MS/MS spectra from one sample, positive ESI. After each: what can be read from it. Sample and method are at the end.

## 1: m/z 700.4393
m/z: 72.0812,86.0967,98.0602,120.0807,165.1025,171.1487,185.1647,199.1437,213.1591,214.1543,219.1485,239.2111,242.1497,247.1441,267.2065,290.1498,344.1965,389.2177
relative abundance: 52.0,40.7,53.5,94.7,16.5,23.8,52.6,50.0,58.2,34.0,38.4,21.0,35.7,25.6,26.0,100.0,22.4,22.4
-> By mass alone: 165.1025 C9H13N2O+, 120.0807 C8H10N+, 98.0602 C5H8NO+, 86.0967 C5H12N+, 72.0812 C4H10N+. Possible markers: 120.0807 (phenylalanine immonium), 86.0967 (leucine or isoleucine immonium). No formula scored well. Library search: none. It comes off at 4.1 min.

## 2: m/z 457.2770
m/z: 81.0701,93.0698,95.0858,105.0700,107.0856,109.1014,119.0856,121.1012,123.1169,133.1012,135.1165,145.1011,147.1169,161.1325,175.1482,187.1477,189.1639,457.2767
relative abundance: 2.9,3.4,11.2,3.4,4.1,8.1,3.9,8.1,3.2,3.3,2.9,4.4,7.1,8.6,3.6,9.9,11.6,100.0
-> By mass alone: 161.1325 C12H17+, 147.1169 C11H15+, 145.1011 C11H13+, 135.1165 C10H15+, 133.1012 C10H13+, 123.1169 C9H15+, 119.0856 C9H11+, 109.1014 C8H13+, 107.0856 C8H11+, 105.0700 C8H9+, 95.0858 C7H11+, 93.0698 C7H9+, 81.0701 C6H9+. No formula scored well. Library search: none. It comes off at 4.5 min.

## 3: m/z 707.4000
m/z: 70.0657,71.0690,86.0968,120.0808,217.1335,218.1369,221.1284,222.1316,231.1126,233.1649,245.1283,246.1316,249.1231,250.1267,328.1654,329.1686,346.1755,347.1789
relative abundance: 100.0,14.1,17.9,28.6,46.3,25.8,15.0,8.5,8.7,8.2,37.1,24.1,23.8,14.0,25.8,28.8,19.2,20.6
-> By mass alone: 120.0808 C8H10N+, 86.0968 C5H12N+, 70.0657 C4H8N+. Possible markers: 120.0808 (phenylalanine immonium), 86.0968 (leucine or isoleucine immonium), 70.0657 (proline immonium). No formula scored well. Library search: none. It comes off at 4.5 min.

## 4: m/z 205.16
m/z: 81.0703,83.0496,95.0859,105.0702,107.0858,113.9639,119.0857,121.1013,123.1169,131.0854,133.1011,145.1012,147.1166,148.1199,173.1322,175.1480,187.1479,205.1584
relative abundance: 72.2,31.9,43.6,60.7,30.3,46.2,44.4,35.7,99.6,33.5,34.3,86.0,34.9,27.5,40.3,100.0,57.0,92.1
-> By mass alone: 173.1322 C13H17+, 147.1166 C11H15+, 145.1012 C11H13+, 133.1011 C10H13+, 131.0854 C10H11+, 123.1169 C9H15+, 119.0857 C9H11+, 107.0858 C8H11+, 105.0702 C8H9+, 95.0859 C7H11+, 83.0496 C5H7O+, 81.0703 C6H9+. No formula scored well. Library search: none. It comes off at 4.5 min.

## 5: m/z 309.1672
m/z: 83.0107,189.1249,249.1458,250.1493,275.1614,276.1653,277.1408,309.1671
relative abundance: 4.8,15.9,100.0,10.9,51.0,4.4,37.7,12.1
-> No formula scored well. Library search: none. It comes off at 4.6 min.

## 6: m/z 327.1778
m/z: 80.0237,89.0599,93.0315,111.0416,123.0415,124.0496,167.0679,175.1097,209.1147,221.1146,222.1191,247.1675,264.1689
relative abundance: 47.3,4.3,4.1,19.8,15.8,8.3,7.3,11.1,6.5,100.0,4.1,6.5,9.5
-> No formula scored well. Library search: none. It comes off at 4.6 min.

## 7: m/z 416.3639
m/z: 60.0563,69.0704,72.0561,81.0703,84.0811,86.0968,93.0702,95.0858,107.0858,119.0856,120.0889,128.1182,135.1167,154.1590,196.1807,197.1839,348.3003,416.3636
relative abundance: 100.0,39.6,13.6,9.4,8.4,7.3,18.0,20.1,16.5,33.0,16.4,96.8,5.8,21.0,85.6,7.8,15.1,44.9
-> By mass alone: 154.1590 C10H20N+, 135.1167 C10H15+, 128.1182 C6H14N3+, 119.0856 C9H11+, 107.0858 C8H11+, 95.0858 C7H11+, 93.0702 C7H9+, 86.0968 C5H12N+, 84.0811 C5H10N+, 81.0703 C6H9+, 72.0561 C2H6N3+, 69.0704 C5H9+. No formula scored well. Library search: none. It comes off at 4.9 min.

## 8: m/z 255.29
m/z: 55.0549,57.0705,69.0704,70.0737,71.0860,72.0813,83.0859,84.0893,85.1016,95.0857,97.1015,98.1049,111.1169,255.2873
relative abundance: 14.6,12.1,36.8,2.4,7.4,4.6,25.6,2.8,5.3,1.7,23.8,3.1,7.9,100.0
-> By mass alone: 55.0549 C4H7+. No formula scored well. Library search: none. It comes off at 5.1 min.

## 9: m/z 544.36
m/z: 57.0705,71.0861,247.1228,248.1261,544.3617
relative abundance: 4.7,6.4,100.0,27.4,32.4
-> By mass alone: 71.0861 C5H11+. No formula scored well. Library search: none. It comes off at 5.4 min.

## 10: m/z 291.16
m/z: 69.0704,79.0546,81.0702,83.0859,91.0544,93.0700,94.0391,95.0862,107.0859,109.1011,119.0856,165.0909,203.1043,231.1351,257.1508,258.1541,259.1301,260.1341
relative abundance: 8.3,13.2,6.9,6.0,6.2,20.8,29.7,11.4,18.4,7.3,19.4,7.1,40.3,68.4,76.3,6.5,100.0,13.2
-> By mass alone: 119.0856 C9H11+, 109.1011 C8H13+, 107.0859 C8H11+, 95.0862 C7H11+, 93.0700 C7H9+, 91.0544 C7H7+, 83.0859 C6H11+, 81.0702 C6H9+, 79.0546 C6H7+, 69.0704 C5H9+. No formula scored well. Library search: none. It comes off at 5.5 min.

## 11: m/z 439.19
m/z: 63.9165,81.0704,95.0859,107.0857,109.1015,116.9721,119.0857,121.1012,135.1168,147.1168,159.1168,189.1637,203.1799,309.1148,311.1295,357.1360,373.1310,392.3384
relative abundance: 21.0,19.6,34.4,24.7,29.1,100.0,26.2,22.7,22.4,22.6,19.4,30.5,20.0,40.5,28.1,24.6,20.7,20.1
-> By mass alone: 159.1168 C12H15+, 147.1168 C11H15+, 135.1168 C10H15+, 119.0857 C9H11+, 109.1015 C8H13+, 107.0857 C8H11+, 95.0859 C7H11+, 81.0704 C6H9+. No formula scored well. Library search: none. It comes off at 6.4 min.

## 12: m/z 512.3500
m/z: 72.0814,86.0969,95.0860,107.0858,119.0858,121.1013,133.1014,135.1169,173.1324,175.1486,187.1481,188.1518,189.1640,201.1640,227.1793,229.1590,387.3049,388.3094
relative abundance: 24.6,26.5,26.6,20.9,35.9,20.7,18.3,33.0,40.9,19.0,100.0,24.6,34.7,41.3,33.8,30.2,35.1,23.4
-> By mass alone: 173.1324 C13H17+, 135.1169 C10H15+, 133.1014 C10H13+, 119.0858 C9H11+, 107.0858 C8H11+, 95.0860 C7H11+, 86.0969 C5H12N+, 72.0814 C4H10N+. Possible markers: 86.0969 (leucine or isoleucine immonium). No formula scored well. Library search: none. It comes off at 6.5 min.

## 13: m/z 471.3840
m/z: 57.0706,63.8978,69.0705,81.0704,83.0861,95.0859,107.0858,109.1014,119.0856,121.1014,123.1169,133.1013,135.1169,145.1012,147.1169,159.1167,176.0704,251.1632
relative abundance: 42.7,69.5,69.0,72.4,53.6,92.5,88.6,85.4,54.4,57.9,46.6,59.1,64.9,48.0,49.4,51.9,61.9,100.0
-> By mass alone: 159.1167 C12H15+, 147.1169 C11H15+, 145.1012 C11H13+, 135.1169 C10H15+, 133.1013 C10H13+, 123.1169 C9H15+, 119.0856 C9H11+, 109.1014 C8H13+, 107.0858 C8H11+, 95.0859 C7H11+, 83.0861 C6H11+, 81.0704 C6H9+, 69.0705 C5H9+. No formula scored well. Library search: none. It comes off at 6.5 min.

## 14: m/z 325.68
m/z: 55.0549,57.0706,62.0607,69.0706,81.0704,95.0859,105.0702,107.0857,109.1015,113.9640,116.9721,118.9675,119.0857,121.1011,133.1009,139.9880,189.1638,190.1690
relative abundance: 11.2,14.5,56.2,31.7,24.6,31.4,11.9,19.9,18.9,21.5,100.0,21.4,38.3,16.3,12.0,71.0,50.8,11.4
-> By mass alone: 119.0857 C9H11+, 109.1015 C8H13+, 107.0857 C8H11+, 105.0702 C8H9+, 95.0859 C7H11+, 81.0704 C6H9+, 69.0706 C5H9+. No formula scored well. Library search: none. It comes off at 6.5 min.

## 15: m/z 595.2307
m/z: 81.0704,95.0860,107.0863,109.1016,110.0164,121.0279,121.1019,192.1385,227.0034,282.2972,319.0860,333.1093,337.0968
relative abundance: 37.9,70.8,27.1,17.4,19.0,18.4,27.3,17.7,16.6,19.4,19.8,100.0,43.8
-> By mass alone: 109.1016 C8H13+, 95.0860 C7H11+, 81.0704 C6H9+. No formula scored well. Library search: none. It comes off at 6.6 min.

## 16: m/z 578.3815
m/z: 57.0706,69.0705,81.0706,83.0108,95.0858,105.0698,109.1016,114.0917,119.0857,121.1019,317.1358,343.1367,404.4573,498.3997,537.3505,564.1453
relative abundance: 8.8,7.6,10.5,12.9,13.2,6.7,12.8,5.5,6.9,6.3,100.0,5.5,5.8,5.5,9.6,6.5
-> By mass alone: 119.0857 C9H11+, 114.0917 C6H12NO+, 109.1016 C8H13+, 105.0698 C8H9+, 95.0858 C7H11+, 81.0706 C6H9+, 69.0705 C5H9+. No formula scored well. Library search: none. It comes off at 6.7 min.

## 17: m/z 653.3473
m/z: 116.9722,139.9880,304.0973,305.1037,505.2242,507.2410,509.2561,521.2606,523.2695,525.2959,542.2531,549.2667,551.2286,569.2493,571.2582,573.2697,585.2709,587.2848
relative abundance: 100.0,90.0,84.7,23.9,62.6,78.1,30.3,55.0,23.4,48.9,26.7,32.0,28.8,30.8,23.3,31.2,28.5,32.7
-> No formula scored well. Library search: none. It comes off at 6.9 min.

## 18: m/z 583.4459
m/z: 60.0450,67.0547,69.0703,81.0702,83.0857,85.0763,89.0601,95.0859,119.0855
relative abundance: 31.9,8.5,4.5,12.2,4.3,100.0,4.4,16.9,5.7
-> By mass alone: 119.0855 C9H11+, 95.0859 C7H11+, 85.0763 C4H9N2+, 81.0702 C6H9+, 67.0547 C5H7+, 60.0450 C2H6NO+. No formula scored well. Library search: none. It comes off at 7.9 min.

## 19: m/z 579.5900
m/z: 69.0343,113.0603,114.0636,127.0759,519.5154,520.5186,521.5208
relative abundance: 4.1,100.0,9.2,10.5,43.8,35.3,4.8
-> By mass alone: 127.0759 C7H11O2+, 113.0603 C6H9O2+. No formula scored well. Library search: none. It comes off at 8.1 min.

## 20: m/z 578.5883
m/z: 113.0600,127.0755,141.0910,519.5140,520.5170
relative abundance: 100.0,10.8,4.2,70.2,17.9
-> By mass alone: 127.0755 C7H11O2+, 113.0600 C6H9O2+. No formula scored well. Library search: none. It comes off at 8.1 min.

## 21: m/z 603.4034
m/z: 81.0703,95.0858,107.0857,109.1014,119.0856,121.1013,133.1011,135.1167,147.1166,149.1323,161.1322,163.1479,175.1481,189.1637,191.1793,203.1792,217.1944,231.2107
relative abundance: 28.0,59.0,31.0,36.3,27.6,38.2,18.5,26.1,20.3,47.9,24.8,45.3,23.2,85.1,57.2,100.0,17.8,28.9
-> By mass alone: 163.1479 C12H19+, 161.1322 C12H17+, 149.1323 C11H17+, 147.1166 C11H15+, 135.1167 C10H15+, 133.1011 C10H13+, 119.0856 C9H11+, 109.1014 C8H13+, 107.0857 C8H11+, 95.0858 C7H11+, 81.0703 C6H9+. No formula scored well. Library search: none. It comes off at 8.3 min.

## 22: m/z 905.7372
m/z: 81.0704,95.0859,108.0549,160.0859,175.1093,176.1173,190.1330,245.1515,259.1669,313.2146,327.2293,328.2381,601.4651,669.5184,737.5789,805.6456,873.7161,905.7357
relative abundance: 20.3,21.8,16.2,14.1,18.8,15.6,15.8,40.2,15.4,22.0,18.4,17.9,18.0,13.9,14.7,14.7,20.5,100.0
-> By mass alone: 95.0859 C7H11+, 81.0704 C6H9+. No formula scored well. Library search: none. It comes off at 8.3 min.

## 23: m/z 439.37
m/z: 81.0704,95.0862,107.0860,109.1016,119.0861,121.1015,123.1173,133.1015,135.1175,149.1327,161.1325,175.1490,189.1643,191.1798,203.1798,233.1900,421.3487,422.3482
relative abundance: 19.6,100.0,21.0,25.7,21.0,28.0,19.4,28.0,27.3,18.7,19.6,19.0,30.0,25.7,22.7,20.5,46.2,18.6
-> By mass alone: 161.1325 C12H17+, 149.1327 C11H17+, 135.1175 C10H15+, 133.1015 C10H13+, 123.1173 C9H15+, 119.0861 C9H11+, 109.1016 C8H13+, 107.0860 C8H11+, 95.0862 C7H11+, 81.0704 C6H9+. No formula scored well. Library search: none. It comes off at 8.4 min.

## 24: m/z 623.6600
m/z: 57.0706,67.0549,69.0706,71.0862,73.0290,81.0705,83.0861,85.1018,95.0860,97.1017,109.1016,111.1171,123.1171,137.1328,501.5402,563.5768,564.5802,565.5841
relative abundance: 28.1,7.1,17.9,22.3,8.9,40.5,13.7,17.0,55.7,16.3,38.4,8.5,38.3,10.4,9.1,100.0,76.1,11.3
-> By mass alone: 137.1328 C10H17+, 123.1171 C9H15+, 111.1171 C8H15+, 109.1016 C8H13+, 97.1017 C7H13+, 95.0860 C7H11+, 85.1018 C6H13+, 83.0861 C6H11+, 81.0705 C6H9+, 73.0290 C3H5O2+, 71.0862 C5H11+, 67.0549 C5H7+. No formula scored well. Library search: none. It comes off at 8.4 min.

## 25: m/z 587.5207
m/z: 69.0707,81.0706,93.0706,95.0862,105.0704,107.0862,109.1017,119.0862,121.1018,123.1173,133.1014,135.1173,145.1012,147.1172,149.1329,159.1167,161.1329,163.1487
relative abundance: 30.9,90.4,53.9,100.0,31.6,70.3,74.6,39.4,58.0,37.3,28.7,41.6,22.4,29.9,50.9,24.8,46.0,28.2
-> By mass alone: 163.1487 C12H19+, 161.1329 C12H17+, 159.1167 C12H15+, 149.1329 C11H17+, 147.1172 C11H15+, 145.1012 C11H13+, 135.1173 C10H15+, 133.1014 C10H13+, 123.1173 C9H15+, 119.0862 C9H11+, 109.1017 C8H13+, 107.0862 C8H11+, 105.0704 C8H9+, 95.0862 C7H11+. No formula scored well. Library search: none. It comes off at 8.4 min.

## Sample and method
Organism or sample type: Euphorbiaceae
MS platform: Q-Exactive Plus
Preparation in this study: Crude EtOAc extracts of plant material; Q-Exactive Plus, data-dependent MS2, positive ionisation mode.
Method: Q-Exactive Plus, ddMS2, positive mode
Material: plant crude extract
Setting: New Caledonia
Extract: ethyl acetate
Study: New Caledonian Euphorbiaceae part1
Keywords: euphorbiaceae, new-caledonia
